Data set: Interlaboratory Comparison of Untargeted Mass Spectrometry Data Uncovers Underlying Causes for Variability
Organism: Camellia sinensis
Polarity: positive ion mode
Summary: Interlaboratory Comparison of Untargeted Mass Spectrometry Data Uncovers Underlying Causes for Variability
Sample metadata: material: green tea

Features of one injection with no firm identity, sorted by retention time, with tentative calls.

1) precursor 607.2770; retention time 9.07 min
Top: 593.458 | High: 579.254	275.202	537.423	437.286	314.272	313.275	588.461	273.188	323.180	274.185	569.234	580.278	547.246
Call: Likely siloxane background ion. A better scan would help confirm this. Confidence 0.93.

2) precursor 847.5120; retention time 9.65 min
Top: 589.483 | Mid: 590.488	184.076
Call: Likely siloxane background ion. A better scan would help confirm this. Confidence 0.93.

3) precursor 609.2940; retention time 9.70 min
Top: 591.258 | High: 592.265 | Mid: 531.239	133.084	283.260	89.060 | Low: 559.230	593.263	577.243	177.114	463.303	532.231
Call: Likely siloxane background ion. A better scan would help confirm this. Confidence 0.87.

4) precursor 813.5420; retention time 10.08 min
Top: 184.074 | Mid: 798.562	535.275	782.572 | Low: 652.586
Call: Likely siloxane background ion. A better scan would help confirm this. Confidence 0.93.

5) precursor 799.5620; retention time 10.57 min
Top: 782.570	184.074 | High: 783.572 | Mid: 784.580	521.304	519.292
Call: Tentative composition C43H80N2O9P+.

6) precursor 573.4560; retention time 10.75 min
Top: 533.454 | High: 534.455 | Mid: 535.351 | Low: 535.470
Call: Likely siloxane background ion. A better scan would help confirm this. Confidence 0.93.

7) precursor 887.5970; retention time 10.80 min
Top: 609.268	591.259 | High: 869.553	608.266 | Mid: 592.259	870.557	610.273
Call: Likely siloxane background ion. A better scan would help confirm this. Confidence 0.93.

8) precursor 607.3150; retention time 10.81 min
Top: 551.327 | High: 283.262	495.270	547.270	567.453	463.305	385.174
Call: Likely siloxane background ion. A better scan would help confirm this. Confidence 0.93.

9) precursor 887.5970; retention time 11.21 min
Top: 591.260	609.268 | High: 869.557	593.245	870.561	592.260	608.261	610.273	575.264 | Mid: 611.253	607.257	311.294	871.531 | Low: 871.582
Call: Likely siloxane background ion. A better scan would help confirm this. Confidence 0.93.

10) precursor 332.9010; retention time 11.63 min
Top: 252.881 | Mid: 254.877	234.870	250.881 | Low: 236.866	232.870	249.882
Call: Likely inorganic or metal-containing ion. Confidence 0.80.

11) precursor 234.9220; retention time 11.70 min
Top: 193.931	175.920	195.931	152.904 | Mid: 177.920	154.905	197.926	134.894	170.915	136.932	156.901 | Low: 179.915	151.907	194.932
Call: Likely inorganic or metal-containing ion. Confidence 0.80.

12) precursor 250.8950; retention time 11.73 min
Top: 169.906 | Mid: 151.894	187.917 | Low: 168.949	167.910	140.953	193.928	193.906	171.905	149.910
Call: Likely inorganic or metal-containing ion. Confidence 0.80.

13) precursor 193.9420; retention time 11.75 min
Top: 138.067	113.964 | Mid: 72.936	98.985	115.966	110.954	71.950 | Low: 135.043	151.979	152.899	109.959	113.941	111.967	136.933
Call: Likely inorganic or metal-containing ion. Confidence 0.80.

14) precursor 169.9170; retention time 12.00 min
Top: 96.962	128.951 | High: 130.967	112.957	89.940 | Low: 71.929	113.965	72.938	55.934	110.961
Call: Likely inorganic or metal-containing ion. Confidence 0.80.

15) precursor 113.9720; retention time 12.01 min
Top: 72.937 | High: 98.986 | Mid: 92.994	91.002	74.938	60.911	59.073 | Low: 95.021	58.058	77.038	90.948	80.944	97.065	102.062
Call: Likely inorganic or metal-containing ion. A better scan would help confirm this. Confidence 0.78.

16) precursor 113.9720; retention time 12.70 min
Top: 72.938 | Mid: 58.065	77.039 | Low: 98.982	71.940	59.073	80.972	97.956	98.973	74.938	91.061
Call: Likely inorganic or metal-containing ion. Confidence 0.80.
